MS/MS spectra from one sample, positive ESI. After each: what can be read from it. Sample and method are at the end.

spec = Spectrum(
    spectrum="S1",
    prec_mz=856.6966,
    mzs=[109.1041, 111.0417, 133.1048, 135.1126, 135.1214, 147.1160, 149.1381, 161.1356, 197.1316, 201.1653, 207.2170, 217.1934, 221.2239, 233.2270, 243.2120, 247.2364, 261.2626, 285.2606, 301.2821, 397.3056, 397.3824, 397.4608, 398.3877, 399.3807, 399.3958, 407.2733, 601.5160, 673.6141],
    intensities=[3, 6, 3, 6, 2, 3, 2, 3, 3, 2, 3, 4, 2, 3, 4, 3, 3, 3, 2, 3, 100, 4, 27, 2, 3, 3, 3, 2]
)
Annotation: Tentatively CCCCCC=CCC=CCCCCCCCC(=O)OCC1OC(OC2CCC3(C)C(=CCC4C3CCC3(C)C(C(C)CCC(CC)C(C)C)CCC43)C2)C(O)C(O)C1O or a related isomer (C53H90O7, [M+NH4]+). Likely class: Steroids and steroid derivatives. This scan alone may not settle the call. RT 6.3 min. Collision energy 20.
Possible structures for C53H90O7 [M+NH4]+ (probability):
  CCCCCC=CCC=CCCCCCCCC(=O)OCC1OC(OC2CCC3(C)C(=CCC4C3CCC3(C)C(C(C)CCC(CC)C(C)C)CCC43)C2)C(O)C(O)C1O: 0.52
  CCCCCC=CCC=CCCCCCCCC(=O)OC1C(O)C(CO)OC(OC2CCC3(C)C(=CCC4C3CCC3(C)C(C(C)CCC(CC)C(C)C)CCC43)C2)C1O: 0.09
  CCCCCCC=CCC=CCCCCCCCC(=O)OCC1OC(OC2CCC3(C)C(=CCC4C3CCC3(C)C(C(C)CCC(C)C(C)C)CCC43)C2)C(O)C(O)C1O: 0.08
  CCCCCC=CCC=CCCCCCCCCCC(=O)OCC1OC(OC2CCC3(C)C(=CCC4C3CCC3(C)C(C(C)CCCC(C)C)CCC43)C2)C(O)C(O)C1O: 0.03
  not listed: 0.28
Fragment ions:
  397.3824 C29H49+

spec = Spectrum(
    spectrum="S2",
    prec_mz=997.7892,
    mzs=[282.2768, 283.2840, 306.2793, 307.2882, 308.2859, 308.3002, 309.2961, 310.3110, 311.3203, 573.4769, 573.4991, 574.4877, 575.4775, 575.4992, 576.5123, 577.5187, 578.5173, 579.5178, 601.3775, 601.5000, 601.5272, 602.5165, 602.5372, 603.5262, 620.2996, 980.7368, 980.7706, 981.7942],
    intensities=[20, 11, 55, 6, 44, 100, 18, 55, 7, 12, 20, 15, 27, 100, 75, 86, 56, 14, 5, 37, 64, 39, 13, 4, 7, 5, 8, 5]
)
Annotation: Tentative composition C57H110N2O9P+. RT 6.2 min. Collision energy 20.
Fragment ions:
  306.2793 C20H36NO+
  310.3110 C20H40NO+
  574.4877 C36H64NO4+
  576.5123 C33H71NO4P+
  578.5173 C36H68NO4+
  602.5165 C38H68NO4+
  602.5372 C35H72NO6+
  980.7706 C57H107NO9P+ (loss of NH3)

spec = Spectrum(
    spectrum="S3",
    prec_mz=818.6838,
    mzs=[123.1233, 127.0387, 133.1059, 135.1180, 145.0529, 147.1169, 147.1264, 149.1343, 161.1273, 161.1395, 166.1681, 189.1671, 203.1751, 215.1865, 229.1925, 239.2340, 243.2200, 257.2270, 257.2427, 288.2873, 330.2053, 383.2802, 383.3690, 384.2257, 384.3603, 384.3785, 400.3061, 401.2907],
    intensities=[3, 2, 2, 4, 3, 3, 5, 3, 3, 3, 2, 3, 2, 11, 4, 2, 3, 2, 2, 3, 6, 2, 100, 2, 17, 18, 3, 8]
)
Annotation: Tentatively CCCCCCCCCCCCCCCC(=O)OCC1OC(OC2CCC3(C)C(=CCC4C3CCC3(C)C(C(C)CCC(C)C(C)C)CCC43)C2)C(O)C(O)C1O or a related isomer (C50H88O7, [M+NH4]+). Likely class: Steroids and steroid derivatives. RT 6.3 min. Collision energy 20.
Possible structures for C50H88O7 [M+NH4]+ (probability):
  CCCCCCCCCCCCCCCC(=O)OCC1OC(OC2CCC3(C)C(=CCC4C3CCC3(C)C(C(C)CCC(C)C(C)C)CCC43)C2)C(O)C(O)C1O: 0.55
  CCCCCCCCCCCCCCCC(=O)OCC1OC(OC2CCC3C(=CCC4C3CCC3(C)C(C(C)CCC(CC)C(C)C)CCC43)C2)C(O)C(O)C1O (in silico): 0.04
  not listed: 0.41
Fragment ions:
  135.1180 C10H15+
  383.3690 C28H47+
  401.2907 C22H41O6+

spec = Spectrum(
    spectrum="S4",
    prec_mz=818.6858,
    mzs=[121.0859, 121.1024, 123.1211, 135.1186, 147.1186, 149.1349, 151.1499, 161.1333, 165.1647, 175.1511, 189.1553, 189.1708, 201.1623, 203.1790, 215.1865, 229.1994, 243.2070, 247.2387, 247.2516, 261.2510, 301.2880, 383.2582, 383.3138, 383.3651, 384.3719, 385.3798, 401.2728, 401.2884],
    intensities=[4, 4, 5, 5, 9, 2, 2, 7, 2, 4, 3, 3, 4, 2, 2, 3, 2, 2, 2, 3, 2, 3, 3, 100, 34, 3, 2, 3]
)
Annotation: Composition C50H92NO7+; not identified further. This scan alone may not settle the call. RT 6.3 min. Collision energy 20.

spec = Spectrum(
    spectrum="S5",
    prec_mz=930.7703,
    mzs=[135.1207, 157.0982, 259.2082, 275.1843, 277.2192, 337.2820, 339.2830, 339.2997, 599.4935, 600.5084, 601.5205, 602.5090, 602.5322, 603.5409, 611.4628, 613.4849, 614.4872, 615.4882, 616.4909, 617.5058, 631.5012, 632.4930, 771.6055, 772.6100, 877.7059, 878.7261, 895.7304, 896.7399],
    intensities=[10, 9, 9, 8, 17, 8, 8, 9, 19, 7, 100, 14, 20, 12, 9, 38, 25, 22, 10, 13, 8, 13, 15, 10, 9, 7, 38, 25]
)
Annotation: Tentative composition C57H104NO8+. RT 6.3 min. Collision energy 20.
Fragment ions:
  259.2082 C18H27O+
  275.1843 C14H27O5+
  277.2192 C18H29O2+
  599.4935 C35H67O7+
  601.5205 C39H69O4+
  603.5409 C39H71O4+
  613.4849 C39H65O5+
  615.4882 C35H67O8+
  617.5058 C35H69O8+
  631.5012 C39H67O6+
  632.4930 C38H66NO6+
  772.6100 C47H82NO7+
  878.7261 C56H96NO6+ (loss of CH8O2)
  896.7399 C56H98NO7+ (loss of CH6O)

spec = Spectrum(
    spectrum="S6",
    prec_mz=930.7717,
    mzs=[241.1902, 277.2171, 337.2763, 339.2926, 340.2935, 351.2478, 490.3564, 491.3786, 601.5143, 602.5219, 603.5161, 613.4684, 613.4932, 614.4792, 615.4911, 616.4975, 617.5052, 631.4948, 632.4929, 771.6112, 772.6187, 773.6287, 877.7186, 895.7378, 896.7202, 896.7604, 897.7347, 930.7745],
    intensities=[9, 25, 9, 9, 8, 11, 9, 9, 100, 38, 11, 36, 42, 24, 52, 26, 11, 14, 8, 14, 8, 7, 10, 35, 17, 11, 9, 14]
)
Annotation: Tentative composition C57H104NO8+. RT 6.3 min. Collision energy 20.
Fragment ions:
  277.2171 C18H29O2+
  337.2763 C21H37O3+
  339.2926 C21H39O3+
  490.3564 C29H48NO5+
  602.5219 C38H68NO4+
  613.4684 C35H65O8+
  614.4792 C38H64NO5+
  615.4911 C35H67O8+
  616.4975 C38H66NO5+
  617.5052 C35H69O8+
  631.4948 C39H67O6+
  632.4929 C38H66NO6+
  771.6112 C48H83O7+
  772.6187 C47H82NO7+
  773.6287 C48H85O7+
  895.7378 C57H99O7+ (loss of H2O + NH3)
  930.7745 C57H104NO8+ precursor

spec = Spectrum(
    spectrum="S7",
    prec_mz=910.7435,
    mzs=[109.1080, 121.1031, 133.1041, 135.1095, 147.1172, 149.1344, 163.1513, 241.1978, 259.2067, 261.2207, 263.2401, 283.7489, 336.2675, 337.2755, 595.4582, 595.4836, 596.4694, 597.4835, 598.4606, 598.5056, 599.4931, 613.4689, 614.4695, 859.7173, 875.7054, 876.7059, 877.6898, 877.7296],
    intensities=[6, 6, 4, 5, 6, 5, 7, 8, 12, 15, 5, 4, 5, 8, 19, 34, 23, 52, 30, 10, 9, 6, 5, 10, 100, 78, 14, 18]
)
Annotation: Composition C57H100NO7+; not identified further. Likely class: Glycerolipids. RT 6.3 min. Collision energy 20.
Fragment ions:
  121.1031 C9H13+
  147.1172 C11H15+
  149.1344 C11H17+
  241.1978 C18H25+
  259.2067 C18H27O+
  261.2207 C18H29O+
  263.2401 C18H31O+
  337.2755 C21H37O3+
  595.4582 C35H63O7+
  596.4694 C38H62NO4+
  598.5056 C35H68NO6+
  599.4931 C35H67O7+
  876.7059 C56H94NO6+ (loss of CH6O)

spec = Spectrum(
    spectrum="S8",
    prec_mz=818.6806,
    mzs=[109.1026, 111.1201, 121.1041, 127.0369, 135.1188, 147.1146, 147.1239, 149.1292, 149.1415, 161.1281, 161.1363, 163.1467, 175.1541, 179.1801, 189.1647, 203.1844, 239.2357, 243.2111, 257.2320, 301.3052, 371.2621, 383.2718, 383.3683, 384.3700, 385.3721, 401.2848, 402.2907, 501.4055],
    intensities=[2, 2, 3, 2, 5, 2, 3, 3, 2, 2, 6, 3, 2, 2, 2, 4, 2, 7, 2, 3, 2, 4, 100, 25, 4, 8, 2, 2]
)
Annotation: Tentatively CCCCCCCCCCCCCCCC(=O)OCC1OC(OC2CCC3(C)C(=CCC4C3CCC3(C)C(C(C)CCC(C)C(C)C)CCC43)C2)C(O)C(O)C1O or a related isomer (C50H88O7, [M+NH4]+). Likely class: Steroids and steroid derivatives. RT 6.2 min. Collision energy 20.
Possible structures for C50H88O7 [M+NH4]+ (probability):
  CCCCCCCCCCCCCCCC(=O)OCC1OC(OC2CCC3(C)C(=CCC4C3CCC3(C)C(C(C)CCC(C)C(C)C)CCC43)C2)C(O)C(O)C1O: 0.54
  not listed: 0.46
Fragment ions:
  135.1188 C10H15+
  243.2111 C18H27+
  383.2718 C29H35+
  383.3683 C28H47+
  401.2848 C29H37O+

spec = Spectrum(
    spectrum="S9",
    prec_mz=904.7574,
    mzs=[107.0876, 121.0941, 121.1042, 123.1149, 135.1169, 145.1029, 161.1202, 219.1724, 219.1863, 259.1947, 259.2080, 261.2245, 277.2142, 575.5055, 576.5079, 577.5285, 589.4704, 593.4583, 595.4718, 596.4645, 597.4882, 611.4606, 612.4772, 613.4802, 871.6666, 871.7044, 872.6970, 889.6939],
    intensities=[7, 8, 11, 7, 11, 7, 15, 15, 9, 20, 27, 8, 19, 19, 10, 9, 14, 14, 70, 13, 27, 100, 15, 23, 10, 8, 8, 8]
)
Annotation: Composition C55H102NO8+; not identified further. This scan alone may not settle the call. Much of the strong signal is not assigned to this ion. RT 6.3 min. Collision energy 20.

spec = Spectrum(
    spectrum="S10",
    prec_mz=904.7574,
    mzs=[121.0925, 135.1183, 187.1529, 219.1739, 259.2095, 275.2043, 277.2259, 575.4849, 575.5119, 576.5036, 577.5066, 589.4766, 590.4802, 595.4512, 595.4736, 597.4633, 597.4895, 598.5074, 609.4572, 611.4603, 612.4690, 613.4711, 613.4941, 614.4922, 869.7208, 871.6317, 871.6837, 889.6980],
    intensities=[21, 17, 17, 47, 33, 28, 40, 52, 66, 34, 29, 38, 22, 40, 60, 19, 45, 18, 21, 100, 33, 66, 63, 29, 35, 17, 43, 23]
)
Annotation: Composition C55H102NO8+; not identified further. This scan alone may not settle the call. RT 6.3 min. Collision energy 20.

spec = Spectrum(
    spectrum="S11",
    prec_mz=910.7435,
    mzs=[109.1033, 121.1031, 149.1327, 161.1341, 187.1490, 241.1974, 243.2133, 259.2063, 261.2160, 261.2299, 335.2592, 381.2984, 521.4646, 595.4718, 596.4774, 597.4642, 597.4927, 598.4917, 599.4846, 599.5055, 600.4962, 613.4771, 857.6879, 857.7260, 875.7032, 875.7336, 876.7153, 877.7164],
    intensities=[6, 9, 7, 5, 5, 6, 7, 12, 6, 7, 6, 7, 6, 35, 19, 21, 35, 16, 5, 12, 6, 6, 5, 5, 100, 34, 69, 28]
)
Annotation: Composition C57H100NO7+; not identified further. Likely class: Glycerolipids. RT 6.3 min. Collision energy 20.
Fragment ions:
  121.1031 C9H13+
  149.1327 C11H17+
  161.1341 C12H17+
  187.1490 C14H19+
  241.1974 C18H25+
  243.2133 C18H27+
  259.2063 C18H27O+
  335.2592 C21H35O3+
  381.2984 C23H41O4+
  595.4718 C39H63O4+
  597.4927 C39H65O4+
  599.5055 C39H67O4+
  600.4962 C38H66NO4+
  857.7260 C54H97O7+ (loss of C3H3N)
  876.7153 C56H94NO6+ (loss of CH6O)

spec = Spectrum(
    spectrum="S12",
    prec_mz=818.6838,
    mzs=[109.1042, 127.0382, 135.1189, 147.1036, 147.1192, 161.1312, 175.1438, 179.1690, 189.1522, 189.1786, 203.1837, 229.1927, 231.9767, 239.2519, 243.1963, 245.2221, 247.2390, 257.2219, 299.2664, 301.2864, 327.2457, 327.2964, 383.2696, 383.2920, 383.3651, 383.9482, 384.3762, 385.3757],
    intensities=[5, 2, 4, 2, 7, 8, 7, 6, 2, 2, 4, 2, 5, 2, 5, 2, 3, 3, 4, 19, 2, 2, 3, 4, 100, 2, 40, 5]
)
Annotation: Composition C50H92NO7+; not identified further. This scan alone may not settle the call. RT 6.3 min. Collision energy 20.

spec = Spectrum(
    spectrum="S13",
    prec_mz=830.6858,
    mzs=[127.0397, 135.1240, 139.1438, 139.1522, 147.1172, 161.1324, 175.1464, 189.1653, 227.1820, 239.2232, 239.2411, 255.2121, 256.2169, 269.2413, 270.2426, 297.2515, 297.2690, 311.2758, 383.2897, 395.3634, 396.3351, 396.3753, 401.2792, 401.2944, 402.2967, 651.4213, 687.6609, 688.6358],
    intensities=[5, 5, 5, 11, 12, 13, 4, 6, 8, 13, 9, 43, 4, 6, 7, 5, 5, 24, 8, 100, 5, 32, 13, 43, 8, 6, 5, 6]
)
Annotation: Composition C51H92NO7+; not identified further. Likely class: Steroids and steroid derivatives. RT 6.3 min. Collision energy 20.
Fragment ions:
  127.0397 C6H7O3+
  147.1172 C11H15+
  161.1324 C12H17+
  189.1653 C14H21+
  227.1820 C17H23+
  255.2121 C19H27+
  270.2426 C16H32NO2+
  311.2758 C23H35+

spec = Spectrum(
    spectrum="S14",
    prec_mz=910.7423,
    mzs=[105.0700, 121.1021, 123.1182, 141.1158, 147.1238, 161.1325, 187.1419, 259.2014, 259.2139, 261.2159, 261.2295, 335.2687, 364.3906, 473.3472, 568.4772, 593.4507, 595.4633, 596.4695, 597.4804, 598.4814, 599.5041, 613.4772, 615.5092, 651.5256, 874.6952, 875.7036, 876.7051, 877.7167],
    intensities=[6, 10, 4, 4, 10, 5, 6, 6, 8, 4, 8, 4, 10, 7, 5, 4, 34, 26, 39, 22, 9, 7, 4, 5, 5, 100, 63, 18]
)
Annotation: Composition C57H100NO7+; not identified further. Likely class: Glycerolipids. RT 6.3 min. Collision energy 20.
Fragment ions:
  105.0700 C8H9+
  121.1021 C9H13+
  161.1325 C12H17+
  568.4772 C37H62NO3+
  596.4695 C38H62NO4+
  598.4814 C38H64NO4+
  599.5041 C39H67O4+
  651.5256 C39H71O7+
  876.7051 C56H94NO6+ (loss of CH6O)

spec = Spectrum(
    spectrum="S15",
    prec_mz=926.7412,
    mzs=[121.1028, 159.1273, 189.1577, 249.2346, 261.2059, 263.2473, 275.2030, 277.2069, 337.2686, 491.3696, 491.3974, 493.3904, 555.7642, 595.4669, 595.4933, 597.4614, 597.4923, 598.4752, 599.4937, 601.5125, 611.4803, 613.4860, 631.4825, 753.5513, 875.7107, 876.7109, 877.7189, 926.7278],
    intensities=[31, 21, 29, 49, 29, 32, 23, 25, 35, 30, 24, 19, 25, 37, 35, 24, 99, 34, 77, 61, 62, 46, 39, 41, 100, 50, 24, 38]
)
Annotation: Low-mass fragments fit 121.1028 C9H13+. Formula: undetermined. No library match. RT 6.3 min. Collision energy 20.

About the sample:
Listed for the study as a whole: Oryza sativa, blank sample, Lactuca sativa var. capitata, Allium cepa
Mass spectrometer: Waters Xevo G2 Q-Tof
Sample: tissue: seed; biomaterial provider: National BioResource Project; organism: Glycine soja; strain: B01167
Study: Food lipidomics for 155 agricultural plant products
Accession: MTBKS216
